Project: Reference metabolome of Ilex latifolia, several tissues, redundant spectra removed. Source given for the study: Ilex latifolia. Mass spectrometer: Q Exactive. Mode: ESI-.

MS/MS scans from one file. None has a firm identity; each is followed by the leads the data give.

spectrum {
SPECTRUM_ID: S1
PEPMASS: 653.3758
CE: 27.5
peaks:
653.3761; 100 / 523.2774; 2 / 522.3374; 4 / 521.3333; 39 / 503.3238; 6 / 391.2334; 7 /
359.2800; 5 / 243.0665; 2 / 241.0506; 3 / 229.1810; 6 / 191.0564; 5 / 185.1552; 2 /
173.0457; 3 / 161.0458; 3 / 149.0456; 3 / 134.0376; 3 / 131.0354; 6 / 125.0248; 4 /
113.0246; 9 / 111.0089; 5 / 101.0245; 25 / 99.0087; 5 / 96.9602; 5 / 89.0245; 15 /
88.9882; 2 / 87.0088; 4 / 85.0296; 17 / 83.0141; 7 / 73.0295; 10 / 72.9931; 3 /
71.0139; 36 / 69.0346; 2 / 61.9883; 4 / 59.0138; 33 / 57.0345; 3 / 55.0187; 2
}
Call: Mass differences fit C5H8O4 to 521.3333. Tentative formulas, best first: C31H57O14- (score 0.88, explains 94%); C35H59O7P2- (score 0.11, explains 97%). Under C31H57O14-: assigned ions: 523.2774 C24H43O12-, 521.3333 C26H49O10-, 503.3238 C26H47O9-, 391.2334 C19H35O8-, 359.2800 C20H39O5-, 243.0665 C14H11O4-, 241.0506 C14H9O4-, 229.1810 C13H25O3-, 191.0564 C7H11O6-, 185.1552 C11H21O2-, 173.0457 C7H9O5-, 161.0458 C6H9O5-, 149.0456 C5H9O5-, 131.0354 C5H7O4-, 125.0248 C6H5O3-, 113.0246 C5H5O3-, 111.0089 C5H3O3-, 101.0245 C4H5O3-, 99.0087 C4H3O3-, 89.0245 C3H5O3-, 88.9882 C2HO4-, 87.0088 C3H3O3-, 85.0296 C4H5O2-, 83.0141 C4H3O2-, 73.0295 C3H5O2-, 72.9931 C2HO3-, 71.0139 C3H3O2-, 69.0346 C4H5O-, 59.0138 C2H3O2-, 57.0345 C3H5O-, 55.0187 C3H3O-. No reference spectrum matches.

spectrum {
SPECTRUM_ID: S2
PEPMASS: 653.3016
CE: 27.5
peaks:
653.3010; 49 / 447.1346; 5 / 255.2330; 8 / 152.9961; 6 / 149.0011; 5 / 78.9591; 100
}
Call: Best ion formula, uncertain: C33H51O9P2-.
Fragment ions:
- m/z 653.3010 precursor
- m/z 447.1346 C19H29O8P2-
- m/z 255.2330 C16H31O2-
- m/z 152.9961 C3H6O5P-
- m/z 149.0011 C4H6O4P-
- m/z 78.9591 O3P-

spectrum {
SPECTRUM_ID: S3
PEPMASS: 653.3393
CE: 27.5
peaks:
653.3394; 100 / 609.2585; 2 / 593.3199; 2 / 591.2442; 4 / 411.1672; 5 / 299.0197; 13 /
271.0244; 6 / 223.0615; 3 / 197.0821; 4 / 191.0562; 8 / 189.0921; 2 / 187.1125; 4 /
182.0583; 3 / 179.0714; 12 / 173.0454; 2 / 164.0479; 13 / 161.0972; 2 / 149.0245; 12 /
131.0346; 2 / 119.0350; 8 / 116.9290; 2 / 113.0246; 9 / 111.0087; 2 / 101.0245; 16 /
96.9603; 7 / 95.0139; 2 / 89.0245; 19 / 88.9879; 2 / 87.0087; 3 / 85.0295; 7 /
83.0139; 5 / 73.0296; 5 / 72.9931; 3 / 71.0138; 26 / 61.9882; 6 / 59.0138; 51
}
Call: Low-mass fragments fit 149.0245 C8H5O3-, 119.0350 C4H7O4-, 113.0246 C5H5O3-, 101.0245 C4H5O3-, 89.0245 C3H5O3-, 87.0087 C3H3O3-, 85.0295 C4H5O2-, 83.0139 C4H3O2-, 73.0296 C3H5O2-, 72.9931 C2HO3-, 71.0138 C3H3O2-, 59.0138 C2H3O2-. Commonly read as 113.0246 (hexuronic acid or hexose fragment), 89.0245 (lactate), though other structures fit. No confident formula. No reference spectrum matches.
